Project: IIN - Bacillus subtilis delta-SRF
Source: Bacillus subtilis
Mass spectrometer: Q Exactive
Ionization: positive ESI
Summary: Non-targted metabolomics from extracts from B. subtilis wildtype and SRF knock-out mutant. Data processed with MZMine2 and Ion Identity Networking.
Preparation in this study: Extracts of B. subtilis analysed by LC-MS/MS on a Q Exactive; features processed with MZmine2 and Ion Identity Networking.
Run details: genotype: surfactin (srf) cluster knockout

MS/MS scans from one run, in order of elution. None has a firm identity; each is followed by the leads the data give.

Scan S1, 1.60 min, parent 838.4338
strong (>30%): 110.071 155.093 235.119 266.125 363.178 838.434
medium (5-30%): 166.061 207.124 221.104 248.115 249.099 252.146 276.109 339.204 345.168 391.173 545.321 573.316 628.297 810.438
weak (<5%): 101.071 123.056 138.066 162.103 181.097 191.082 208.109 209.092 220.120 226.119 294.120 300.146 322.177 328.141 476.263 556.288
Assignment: Low-mass fragments fit 155.093 C6H11N4O+, 110.071 C5H8N3+. Often a marker: 110.071 (histidine immonium); isomers are possible.

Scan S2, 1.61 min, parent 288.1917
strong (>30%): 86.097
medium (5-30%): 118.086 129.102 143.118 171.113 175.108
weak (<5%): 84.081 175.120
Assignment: [M+H]+ of C13H25N3O4; a weak lead is Ile-Gly-Val, CCC(C)C(N)C(=O)NCC(=O)NC(C(=O)O)C(C)C or something close to it. Class: Polypeptides. Confidence 0.56.
Fragment ions: 86.097 C5H12N+ | 118.086 C5H12NO2+ | 129.102 C6H13N2O+ | 143.118 C7H15N2O+ | 171.113 C8H15N2O2+ | 175.108 C7H15N2O3+
Possible structures for C13H25N3O4 [M+H]+ (probability): Ile-Gly-Val, CCC(C)C(N)C(=O)NCC(=O)NC(C(=O)O)C(C)C, p=0.56 | Leu-Gly-Val, CC(C)CC(N)C(=O)NCC(=O)NC(C(=O)O)C(C)C, p=0.06 | other, p=0.38

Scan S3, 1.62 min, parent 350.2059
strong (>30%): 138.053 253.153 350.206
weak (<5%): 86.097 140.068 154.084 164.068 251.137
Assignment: Ion C16H29N3NaO4+, likely [M+Na]+ of C16H29N3O4; structure open. Class: Carboxylic acids and derivatives. Confidence 0.99.
Fragment ions: 138.053 C5H9NNaO2+ | 140.068 C5H11NNaO2+ | 154.084 C6H13NNaO2+ | 164.068 C7H11NNaO2+ | 253.153 C11H22N2NaO3+ (C5H7NO lost) | 350.206 C16H29N3NaO4+ precursor
Possible structures for C16H29N3O4 [M+Na]+ (probability): Val-Leu-Pro, CC(C)CC(NC(=O)C(N)C(C)C)C(=O)N1CCCC1C(=O)O, p=0.22 | Val-Ile-Pro, CCC(C)C(NC(=O)C(N)C(C)C)C(=O)N1CCCC1C(=O)O, p=0.14 | other, p=0.64

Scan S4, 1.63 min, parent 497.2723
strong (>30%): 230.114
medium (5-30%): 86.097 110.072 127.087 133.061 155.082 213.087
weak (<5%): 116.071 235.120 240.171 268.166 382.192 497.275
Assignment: [M+H]+ of C22H36N6O7; a weak lead is CCC(C)C(NC(=O)C1CCCN1C(=O)CN)C(=O)N1CCCC1C(=O)NC(CC(N)=O)C(=O)O or something close to it. Class: Polypeptides. Confidence 0.52.
Fragment ions: 86.097 C5H12N+ | 110.072 C5H8N3+ | 127.087 C6H11N2O+ | 133.061 C4H9N2O3+ | 155.082 C7H11N2O2+ | 213.087 C9H13N2O4+ | 230.114 C9H16N3O4+ | 497.275 C22H37N6O7+ precursor
Possible structures for C22H36N6O7 [M+H]+ (probability): CCC(C)C(NC(=O)C1CCCN1C(=O)CN)C(=O)N1CCCC1C(=O)NC(CC(N)=O)C(=O)O, p=0.30 | CC(C)CC(NC(=O)C1CCCN1C(=O)CN)C(=O)N1CCCC1C(=O)NC(CC(N)=O)C(=O)O (in silico), p=0.10 | other, p=0.60

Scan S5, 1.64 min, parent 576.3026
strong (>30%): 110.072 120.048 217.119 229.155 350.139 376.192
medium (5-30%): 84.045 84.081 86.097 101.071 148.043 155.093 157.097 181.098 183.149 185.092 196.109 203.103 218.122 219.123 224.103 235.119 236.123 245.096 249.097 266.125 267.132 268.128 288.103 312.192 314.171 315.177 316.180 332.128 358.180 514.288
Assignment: Low-mass fragments fit 157.097 C7H13N2O2+, 155.093 C6H11N4O+, 110.072 C5H8N3+, 101.071 C4H9N2O+, 86.097 C5H12N+, 84.081 C5H10N+, 84.045 C4H6NO+. Often a marker: 110.072 (histidine immonium); isomers are possible.

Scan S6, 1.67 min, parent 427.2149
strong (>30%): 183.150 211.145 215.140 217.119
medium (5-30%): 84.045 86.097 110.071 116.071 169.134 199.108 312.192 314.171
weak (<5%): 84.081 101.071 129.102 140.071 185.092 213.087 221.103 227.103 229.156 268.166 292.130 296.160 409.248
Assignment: Low-mass fragments fit 169.134 C9H17N2O+, 116.071 C5H10NO2+, 110.071 C5H8N3+, 86.097 C5H12N+, 84.045 C4H6NO+.

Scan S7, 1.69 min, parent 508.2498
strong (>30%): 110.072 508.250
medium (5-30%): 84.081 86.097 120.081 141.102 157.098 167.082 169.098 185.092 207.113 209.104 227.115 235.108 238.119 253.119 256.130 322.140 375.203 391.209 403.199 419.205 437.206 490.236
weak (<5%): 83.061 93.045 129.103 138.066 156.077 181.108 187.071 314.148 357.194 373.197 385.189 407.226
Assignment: Ion C22H34N7O7+, likely [M+H]+ of C22H33N7O7; structure open. A better scan would help confirm this. Confidence 0.86.
Fragment ions: 84.081 C5H10N+ | 86.097 C5H12N+ | 110.072 C5H8N3+ | 120.081 C8H10N+ | 141.102 C7H13N2O+ | 157.098 C7H13N2O2+ | 167.082 C8H11N2O2+ | 169.098 C8H13N2O2+ | 185.092 C8H13N2O3+ | 207.113 C11H15N2O2+ | 209.104 C9H13N4O2+ | 227.115 C9H15N4O3+ | 235.108 C12H15N2O3+ | 238.119 C11H16N3O3+ | 256.130 C11H18N3O4+ | 322.140 C15H20N3O5+ | 375.203 C19H27N4O4+ | 385.189 C20H25N4O4+ | 391.209 C18H27N6O4+ | 403.199 C20H27N4O5+ | 419.205 C19H27N6O5+ (C3H7NO2 lost) | 508.250 C22H34N7O7+ precursor
Possible structures for C22H33N7O7 [M+H]+ (probability): CCC(C)C(NC(=O)CNC(=O)C1CCC(=O)N1)C(=O)NC(Cc1cnc[nH]1)C(=O)NC(C)C(=O)O (in silico), p=0.17 | other, p=0.83

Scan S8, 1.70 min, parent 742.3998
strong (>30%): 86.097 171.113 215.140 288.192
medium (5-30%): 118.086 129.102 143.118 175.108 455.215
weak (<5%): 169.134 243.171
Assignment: Low-mass fragments fit 171.113 C8H15N2O2+, 143.118 C7H15N2O+, 129.102 C6H13N2O+, 118.086 C5H12NO2+, 86.097 C5H12N+. Often a marker: 86.097 (leucine or isoleucine immonium); isomers are possible.

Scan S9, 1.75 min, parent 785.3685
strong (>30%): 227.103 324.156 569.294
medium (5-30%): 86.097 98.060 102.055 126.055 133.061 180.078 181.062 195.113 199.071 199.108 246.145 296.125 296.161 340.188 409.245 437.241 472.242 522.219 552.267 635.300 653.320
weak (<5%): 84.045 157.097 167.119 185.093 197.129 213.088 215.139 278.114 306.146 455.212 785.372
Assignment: Ion C33H53N8O14+, likely [M+H]+ of C33H52N8O14; structure open. Confidence 0.81.
Fragment ions: 84.045 C4H6NO+ | 86.097 C5H12N+ | 98.060 C5H8NO+ | 102.055 C4H8NO2+ | 126.055 C6H8NO2+ | 133.061 C4H9N2O3+ | 167.119 C9H15N2O+ | 180.078 C8H10N3O2+ | 181.062 C8H9N2O3+ | 195.113 C10H15N2O2+ | 197.129 C10H17N2O2+ | 199.071 C8H11N2O4+ | 199.108 C9H15N2O3+ | 215.139 C10H19N2O3+ | 227.103 C10H15N2O4+ | 246.145 C10H20N3O4+ | 278.114 C13H16N3O4+ | 296.125 C13H18N3O5+ | 296.161 C14H22N3O4+ | 324.156 C15H22N3O5+ | 472.242 C20H34N5O8+ | 635.300 C24H43N8O12+ | 653.320 C32H43N7O8+• | 785.372 C33H53N8O14+ precursor

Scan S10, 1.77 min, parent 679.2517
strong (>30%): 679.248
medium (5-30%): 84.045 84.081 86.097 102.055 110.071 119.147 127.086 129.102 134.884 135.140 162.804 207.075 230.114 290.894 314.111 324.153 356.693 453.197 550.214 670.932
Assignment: Low-mass fragments fit 129.102 C6H13N2O+, 110.071 C5H8N3+, 102.055 C4H8NO2+, 86.097 C5H12N+, 84.081 C5H10N+, 84.045 C4H6NO+. Often a marker: 110.071 (histidine immonium), 86.097 (leucine or isoleucine immonium), 84.081 (lysine or pipecolate immonium); isomers are possible.

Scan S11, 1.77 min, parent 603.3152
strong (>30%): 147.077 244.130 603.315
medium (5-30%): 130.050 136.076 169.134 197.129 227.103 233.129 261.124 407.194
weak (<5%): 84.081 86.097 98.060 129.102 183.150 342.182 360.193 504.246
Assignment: Likely CC(C)C(N)C(=O)N1CCCC1C(=O)NC(Cc1ccc(O)cc1)C(=O)N1CCCC1C(=O)NC(CCC(N)=O)C(=O)O or a close isomer (C29H42N6O8, [M+H]+). Class: Polypeptides. Confidence 0.77.
Fragment ions: 130.050 C5H8NO3+ | 136.076 C8H10NO+ | 147.077 C5H11N2O3+ | 169.134 C9H17N2O+ | 197.129 C10H17N2O2+ | 227.103 C10H15N2O4+ | 233.129 C13H17N2O2+ | 244.130 C10H18N3O4+ | 261.124 C14H17N2O3+ | 407.194 C19H27N4O6+ | 603.315 C29H43N6O8+ precursor
Possible structures for C29H42N6O8 [M+H]+ (probability): CC(C)C(N)C(=O)N1CCCC1C(=O)NC(Cc1ccc(O)cc1)C(=O)N1CCCC1C(=O)NC(CCC(N)=O)C(=O)O, p=0.77 | other, p=0.23

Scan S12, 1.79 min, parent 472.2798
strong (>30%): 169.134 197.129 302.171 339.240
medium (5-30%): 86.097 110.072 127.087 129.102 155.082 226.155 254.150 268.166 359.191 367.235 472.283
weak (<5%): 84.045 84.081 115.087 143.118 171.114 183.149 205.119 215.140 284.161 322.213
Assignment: Low-mass fragments fit 169.134 C9H17N2O+, 155.082 C7H11N2O2+, 129.102 C6H13N2O+, 127.087 C6H11N2O+, 110.072 C5H8N3+, 86.097 C5H12N+.

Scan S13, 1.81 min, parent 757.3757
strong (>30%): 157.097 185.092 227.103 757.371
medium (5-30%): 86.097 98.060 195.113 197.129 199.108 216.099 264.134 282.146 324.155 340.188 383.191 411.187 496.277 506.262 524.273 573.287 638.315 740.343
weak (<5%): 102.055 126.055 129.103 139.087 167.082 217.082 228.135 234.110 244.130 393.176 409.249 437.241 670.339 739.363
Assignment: Ion C32H53N8O13+, likely [M+H]+ of C32H52N8O13; structure open. Confidence 0.81.
Fragment ions: 86.097 C5H12N+ | 98.060 C5H8NO+ | 157.097 C7H13N2O2+ | 185.092 C8H13N2O3+ | 195.113 C10H15N2O2+ | 197.129 C10H17N2O2+ | 199.108 C9H15N2O3+ | 227.103 C10H15N2O4+ | 264.134 C13H18N3O3+ | 324.155 C15H22N3O5+ | 383.191 C16H31O10+ | 638.315 C28H44N7O10+ | 757.371 C32H53N8O13+ precursor

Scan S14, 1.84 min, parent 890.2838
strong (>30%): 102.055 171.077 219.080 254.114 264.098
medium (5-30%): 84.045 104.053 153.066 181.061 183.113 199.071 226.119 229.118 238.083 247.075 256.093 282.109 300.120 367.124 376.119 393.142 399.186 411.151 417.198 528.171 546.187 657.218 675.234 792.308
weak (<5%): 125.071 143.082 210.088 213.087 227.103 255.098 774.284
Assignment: Losses from the precursor: H3PO4 to 792.308. Low-mass fragments fit 171.077 C7H11N2O3+, 153.066 C7H9N2O2+, 102.055 C4H8NO2+, 84.045 C4H6NO+. Often a marker: 84.045 (glutamate or glutamine fragment); isomers are possible.

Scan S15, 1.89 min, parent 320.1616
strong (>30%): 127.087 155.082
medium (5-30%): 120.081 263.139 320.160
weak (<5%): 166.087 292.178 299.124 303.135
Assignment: Likely Gly-Pro-Phe, NCC(=O)N1CCCC1C(=O)NC(Cc1ccccc1)C(=O)O or a close isomer (C16H21N3O4, [M+H]+). Class: Polypeptides. Confidence 0.74.
Fragment ions: 120.081 C8H10N+ | 127.087 C6H11N2O+ | 155.082 C7H11N2O2+ | 263.139 C14H19N2O3+ (C2H3NO lost) | 320.160 C16H22N3O4+ precursor
Possible structures for C16H21N3O4 [M+H]+ (probability): Gly-Pro-Phe, NCC(=O)N1CCCC1C(=O)NC(Cc1ccccc1)C(=O)O, p=0.74 | other, p=0.26

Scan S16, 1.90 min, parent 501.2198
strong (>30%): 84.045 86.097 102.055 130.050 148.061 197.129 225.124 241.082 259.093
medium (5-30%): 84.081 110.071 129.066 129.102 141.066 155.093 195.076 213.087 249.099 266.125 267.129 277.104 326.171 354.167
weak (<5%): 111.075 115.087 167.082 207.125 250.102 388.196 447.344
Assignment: Ion C21H33N4O10+, likely [M+H]+ of C21H32N4O10; structure open. Confidence 0.87.
Fragment ions: 84.045 C4H6NO+ | 84.081 C5H10N+ | 86.097 C5H12N+ | 102.055 C4H8NO2+ | 110.071 C5H8N3+ | 115.087 C5H11N2O+ | 129.066 C5H9N2O2+ | 129.102 C6H13N2O+ | 130.050 C5H8NO3+ | 141.066 C6H9N2O2+ | 148.061 C5H10NO4+ | 155.093 C6H11N4O+ | 195.076 C9H11N2O3+ | 197.129 C10H17N2O2+ | 213.087 C9H13N2O4+ | 225.124 C11H17N2O3+ | 241.082 C10H13N2O5+ | 249.099 C11H13N4O3+ | 259.093 C10H15N2O6+ | 266.125 C10H20NO7+ | 277.104 C10H17N2O7+ | 326.171 C15H24N3O5+ | 354.167 C16H24N3O6+
Possible structures for C21H32N4O10 [M+H]+ (probability): CC(C)CC(NC(=O)C1CCC(=O)N1)C(=O)NC(CCC(=O)O)C(=O)NC(CCC(=O)O)C(=O)O (in silico), p=0.13 | CCC(C)C(NC(=O)C1CCC(=O)N1)C(=O)NC(CCC(=O)O)C(=O)NC(CCC(=O)O)C(=O)O (in silico), p=0.05 | other, p=0.82
